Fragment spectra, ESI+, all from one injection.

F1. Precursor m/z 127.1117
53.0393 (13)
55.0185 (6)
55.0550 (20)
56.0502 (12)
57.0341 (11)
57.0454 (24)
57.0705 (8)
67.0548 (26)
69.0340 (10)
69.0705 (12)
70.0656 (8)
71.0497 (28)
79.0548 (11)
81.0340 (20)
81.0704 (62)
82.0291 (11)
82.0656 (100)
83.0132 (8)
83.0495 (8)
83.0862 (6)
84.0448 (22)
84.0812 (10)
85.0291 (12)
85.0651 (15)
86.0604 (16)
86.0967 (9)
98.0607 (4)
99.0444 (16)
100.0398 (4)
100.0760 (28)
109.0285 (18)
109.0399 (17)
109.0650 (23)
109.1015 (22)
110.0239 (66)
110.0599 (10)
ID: Likely formula C8H14O ([M+H]+, ion C8H15O+). Eluted at 0.1 min.

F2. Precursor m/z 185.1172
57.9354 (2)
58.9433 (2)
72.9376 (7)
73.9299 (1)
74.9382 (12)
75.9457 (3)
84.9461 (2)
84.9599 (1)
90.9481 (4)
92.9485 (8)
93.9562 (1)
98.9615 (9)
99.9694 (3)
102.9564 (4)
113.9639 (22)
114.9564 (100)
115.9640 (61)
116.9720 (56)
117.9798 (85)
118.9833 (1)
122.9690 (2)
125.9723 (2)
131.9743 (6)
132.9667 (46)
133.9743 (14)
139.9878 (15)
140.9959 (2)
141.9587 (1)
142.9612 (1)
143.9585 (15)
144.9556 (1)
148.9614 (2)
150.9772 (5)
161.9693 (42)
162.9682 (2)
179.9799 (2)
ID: Ion formula probably C10H17O3+. Another ion of the same compound would help confirm this. Some main peaks are unassigned, so the spectrum may be mixed. Eluted at 0.2 min.

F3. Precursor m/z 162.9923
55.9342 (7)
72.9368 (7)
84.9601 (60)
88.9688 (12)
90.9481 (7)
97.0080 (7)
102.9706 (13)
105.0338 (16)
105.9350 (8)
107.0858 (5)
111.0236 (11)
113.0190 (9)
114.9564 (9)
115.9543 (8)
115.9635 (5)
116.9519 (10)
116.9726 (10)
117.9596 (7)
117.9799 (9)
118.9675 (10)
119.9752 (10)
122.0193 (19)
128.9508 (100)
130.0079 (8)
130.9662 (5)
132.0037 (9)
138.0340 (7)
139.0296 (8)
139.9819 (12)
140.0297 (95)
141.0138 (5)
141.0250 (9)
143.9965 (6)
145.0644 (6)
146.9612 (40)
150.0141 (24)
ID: Likely inorganic or metal-containing ion. Estimated probability 0.80. Eluted at 0.4 min.

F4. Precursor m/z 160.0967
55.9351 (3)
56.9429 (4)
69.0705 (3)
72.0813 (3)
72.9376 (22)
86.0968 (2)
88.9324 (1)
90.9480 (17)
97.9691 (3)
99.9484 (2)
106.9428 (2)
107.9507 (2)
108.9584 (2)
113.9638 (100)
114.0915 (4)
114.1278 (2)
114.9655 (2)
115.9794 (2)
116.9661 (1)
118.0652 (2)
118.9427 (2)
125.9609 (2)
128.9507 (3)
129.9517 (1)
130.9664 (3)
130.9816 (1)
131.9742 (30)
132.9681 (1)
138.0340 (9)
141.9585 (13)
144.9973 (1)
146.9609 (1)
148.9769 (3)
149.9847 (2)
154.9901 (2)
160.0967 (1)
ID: Ion formula C7H14NO3+; adduct and structure open. Some main peaks are unassigned, so the spectrum may be mixed. Eluted at 0.4 min.

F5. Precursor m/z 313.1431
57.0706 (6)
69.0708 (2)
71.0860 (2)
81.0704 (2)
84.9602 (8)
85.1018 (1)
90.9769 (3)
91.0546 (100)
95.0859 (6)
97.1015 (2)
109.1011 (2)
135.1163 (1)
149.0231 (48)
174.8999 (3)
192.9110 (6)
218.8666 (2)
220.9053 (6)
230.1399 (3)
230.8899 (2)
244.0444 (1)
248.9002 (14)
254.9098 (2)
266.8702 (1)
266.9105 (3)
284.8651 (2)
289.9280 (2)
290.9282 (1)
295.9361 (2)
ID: [M+H]+ of C19H20O4; a weak lead is Benzyl butyl phthalate, CCCCOC(=O)c1ccccc1C(=O)OCc1ccccc1 or something close to it. Class: Benzene and substituted derivatives. Estimated probability 0.51. Eluted at 0.8 min.
Possible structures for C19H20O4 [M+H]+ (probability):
- Benzyl butyl phthalate, CCCCOC(=O)c1ccccc1C(=O)OCc1ccccc1 0.51
- something else 0.49
Peaks:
- 149.0231: C8H5O3+ (loss of C11H16O)
- 95.0859: C7H11+
- 91.0546: C7H7+
- 57.0706: C4H9+

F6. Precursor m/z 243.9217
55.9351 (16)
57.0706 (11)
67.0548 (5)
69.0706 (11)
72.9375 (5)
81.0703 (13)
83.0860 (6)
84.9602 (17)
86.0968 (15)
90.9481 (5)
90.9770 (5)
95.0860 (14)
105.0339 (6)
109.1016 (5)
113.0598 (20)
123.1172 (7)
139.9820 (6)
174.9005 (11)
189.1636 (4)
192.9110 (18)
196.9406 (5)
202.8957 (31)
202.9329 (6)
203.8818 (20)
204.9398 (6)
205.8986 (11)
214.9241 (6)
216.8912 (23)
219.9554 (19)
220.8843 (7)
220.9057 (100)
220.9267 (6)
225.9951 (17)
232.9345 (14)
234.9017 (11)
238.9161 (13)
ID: Likely inorganic or metal-containing ion. Estimated probability 0.80. Eluted at 0.8 min.

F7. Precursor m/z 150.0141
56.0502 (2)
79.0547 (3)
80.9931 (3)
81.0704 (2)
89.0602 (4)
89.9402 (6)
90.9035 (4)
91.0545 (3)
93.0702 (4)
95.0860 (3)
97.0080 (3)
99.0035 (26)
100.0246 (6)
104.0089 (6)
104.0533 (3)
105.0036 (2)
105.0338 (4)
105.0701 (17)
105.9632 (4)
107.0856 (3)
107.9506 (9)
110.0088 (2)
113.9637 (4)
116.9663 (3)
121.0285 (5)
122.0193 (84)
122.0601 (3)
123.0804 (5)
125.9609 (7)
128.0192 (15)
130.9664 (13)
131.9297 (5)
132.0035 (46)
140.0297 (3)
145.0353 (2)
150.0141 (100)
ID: Losses from the precursor: H2O to 132.0035, CO to 122.0193. Eluted at 1.0 min.

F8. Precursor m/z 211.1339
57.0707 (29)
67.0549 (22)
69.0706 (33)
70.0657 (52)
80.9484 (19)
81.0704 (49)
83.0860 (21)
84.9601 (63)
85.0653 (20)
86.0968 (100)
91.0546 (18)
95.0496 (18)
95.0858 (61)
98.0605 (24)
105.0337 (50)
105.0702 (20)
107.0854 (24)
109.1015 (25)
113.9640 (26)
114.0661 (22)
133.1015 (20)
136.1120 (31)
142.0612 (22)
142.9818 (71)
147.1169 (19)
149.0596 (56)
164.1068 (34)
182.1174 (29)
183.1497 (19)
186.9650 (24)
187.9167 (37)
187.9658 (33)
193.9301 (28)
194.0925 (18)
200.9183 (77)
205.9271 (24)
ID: By mass alone: 147.1169 C11H15+, 136.1120 C9H14N+, 133.1015 C10H13+, 109.1015 C8H13+, 107.0854 C8H11+, 105.0702 C8H9+, 95.0858 C7H11+, 95.0496 C6H7O+, 91.0546 C7H7+, 86.0968 C5H12N+, 85.0653 C5H9O+, 83.0860 C6H11+, 81.0704 C6H9+, 69.0706 C5H9+, 67.0549 C5H7+. Often a marker: 91.0546 (benzyl or tropylium), 86.0968 (leucine or isoleucine immonium); isomers are possible. Eluted at 1.0 min.

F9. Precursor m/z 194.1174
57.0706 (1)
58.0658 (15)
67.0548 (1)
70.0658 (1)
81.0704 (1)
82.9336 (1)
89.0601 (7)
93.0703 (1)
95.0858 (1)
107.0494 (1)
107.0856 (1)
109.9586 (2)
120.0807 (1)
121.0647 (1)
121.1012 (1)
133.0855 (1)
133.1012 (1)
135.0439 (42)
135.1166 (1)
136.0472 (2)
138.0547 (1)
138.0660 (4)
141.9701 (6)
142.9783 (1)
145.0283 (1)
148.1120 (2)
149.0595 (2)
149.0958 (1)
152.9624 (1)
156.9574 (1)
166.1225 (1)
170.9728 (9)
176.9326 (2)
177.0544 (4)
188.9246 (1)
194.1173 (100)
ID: Likely formula C11H15NO2 ([M+H]+, ion C11H16NO2+). A better scan would help confirm this. Estimated probability 0.84. Eluted at 1.7 min.
Peaks:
- 194.1173: precursor
- 148.1120: C10H14N+ (loss of CH2O2)
- 135.0439: C8H7O2+ (loss of C3H9N)
- 58.0658: C3H8N+ (loss of C8H8O2)

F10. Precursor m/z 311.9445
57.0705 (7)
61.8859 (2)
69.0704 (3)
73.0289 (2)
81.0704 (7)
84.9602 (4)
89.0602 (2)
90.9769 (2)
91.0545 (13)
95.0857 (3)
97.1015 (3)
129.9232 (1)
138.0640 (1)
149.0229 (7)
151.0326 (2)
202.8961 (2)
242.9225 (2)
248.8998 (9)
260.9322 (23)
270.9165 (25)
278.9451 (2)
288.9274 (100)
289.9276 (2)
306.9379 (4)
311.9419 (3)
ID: Likely inorganic or metal-containing ion. Estimated probability 0.80. Eluted at 1.8 min.

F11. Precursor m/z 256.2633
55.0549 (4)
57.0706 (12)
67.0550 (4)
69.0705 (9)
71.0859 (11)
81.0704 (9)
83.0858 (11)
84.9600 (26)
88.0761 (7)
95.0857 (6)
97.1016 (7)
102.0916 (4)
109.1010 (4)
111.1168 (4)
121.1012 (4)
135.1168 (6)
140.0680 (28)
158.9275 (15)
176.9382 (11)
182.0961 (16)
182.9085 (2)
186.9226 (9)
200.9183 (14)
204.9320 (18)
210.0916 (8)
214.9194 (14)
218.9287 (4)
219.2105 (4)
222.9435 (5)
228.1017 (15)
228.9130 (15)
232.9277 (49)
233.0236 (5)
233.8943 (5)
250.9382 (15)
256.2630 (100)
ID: Ion formula probably C16H34NO+. Some main peaks are unassigned, so the spectrum may be mixed. Eluted at 1.9 min.

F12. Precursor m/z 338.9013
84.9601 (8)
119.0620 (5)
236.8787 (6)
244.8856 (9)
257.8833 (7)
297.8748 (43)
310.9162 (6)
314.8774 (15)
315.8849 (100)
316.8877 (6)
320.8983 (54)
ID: Likely inorganic or metal-containing ion. Estimated probability 0.80. Eluted at 2.1 min.

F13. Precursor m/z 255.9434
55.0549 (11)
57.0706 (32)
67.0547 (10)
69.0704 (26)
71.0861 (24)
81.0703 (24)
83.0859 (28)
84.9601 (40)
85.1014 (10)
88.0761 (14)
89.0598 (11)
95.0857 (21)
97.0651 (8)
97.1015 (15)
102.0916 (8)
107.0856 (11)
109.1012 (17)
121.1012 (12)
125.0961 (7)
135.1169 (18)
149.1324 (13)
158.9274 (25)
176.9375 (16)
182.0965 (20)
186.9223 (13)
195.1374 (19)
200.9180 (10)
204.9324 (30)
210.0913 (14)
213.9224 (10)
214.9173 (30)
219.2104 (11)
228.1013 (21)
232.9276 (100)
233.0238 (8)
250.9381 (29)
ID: By mass alone: 55.0549 C4H7+. Eluted at 2.2 min.

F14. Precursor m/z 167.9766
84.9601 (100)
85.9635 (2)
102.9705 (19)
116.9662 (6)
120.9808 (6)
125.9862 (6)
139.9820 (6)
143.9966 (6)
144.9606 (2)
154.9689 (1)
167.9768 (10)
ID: Likely inorganic or metal-containing ion. Estimated probability 0.80. Eluted at 2.5 min.

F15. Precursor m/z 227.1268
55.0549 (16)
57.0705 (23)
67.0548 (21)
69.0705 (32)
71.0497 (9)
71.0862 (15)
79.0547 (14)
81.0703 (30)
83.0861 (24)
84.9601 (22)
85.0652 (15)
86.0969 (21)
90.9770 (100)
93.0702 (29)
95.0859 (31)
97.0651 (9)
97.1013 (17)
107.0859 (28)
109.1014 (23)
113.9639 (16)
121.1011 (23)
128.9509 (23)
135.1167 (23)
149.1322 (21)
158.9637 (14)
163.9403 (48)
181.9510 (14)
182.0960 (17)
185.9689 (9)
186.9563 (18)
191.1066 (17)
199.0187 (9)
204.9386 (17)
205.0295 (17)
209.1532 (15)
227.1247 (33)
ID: Losses from the precursor: 2 H2O to 191.1066, C5H8O4 to 95.0859, C6H10O4 to 81.0703. By mass alone: 149.1322 C11H17+, 135.1167 C10H15+, 121.1011 C9H13+, 109.1014 C8H13+, 107.0859 C8H11+, 97.1013 C7H13+, 97.0651 C6H9O+, 95.0859 C7H11+, 93.0702 C7H9+, 86.0969 C5H12N+, 85.0652 C5H9O+, 83.0861 C6H11+, 81.0703 C6H9+, 79.0547 C6H7+, 71.0862 C5H11+, 71.0497 C4H7O+, 69.0705 C5H9+, 67.0548 C5H7+, 57.0705 C4H9+, 55.0549 C4H7+. Often a marker: 86.0969 (leucine or isoleucine immonium); isomers are possible. Eluted at 2.9 min.

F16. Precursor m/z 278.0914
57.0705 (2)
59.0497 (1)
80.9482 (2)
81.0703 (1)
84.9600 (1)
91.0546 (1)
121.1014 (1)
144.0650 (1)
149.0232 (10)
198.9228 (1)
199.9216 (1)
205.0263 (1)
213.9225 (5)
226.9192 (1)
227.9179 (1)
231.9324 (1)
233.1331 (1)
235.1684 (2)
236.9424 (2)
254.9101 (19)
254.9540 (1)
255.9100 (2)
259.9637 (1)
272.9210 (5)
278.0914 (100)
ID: By mass alone: 59.0497 C3H7O+, 57.0705 C4H9+. Eluted at 3.0 min.

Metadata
Instrument: Q Exactive
Run type: standard
Method: C18 positive ESI Q Exactive Plus
Title: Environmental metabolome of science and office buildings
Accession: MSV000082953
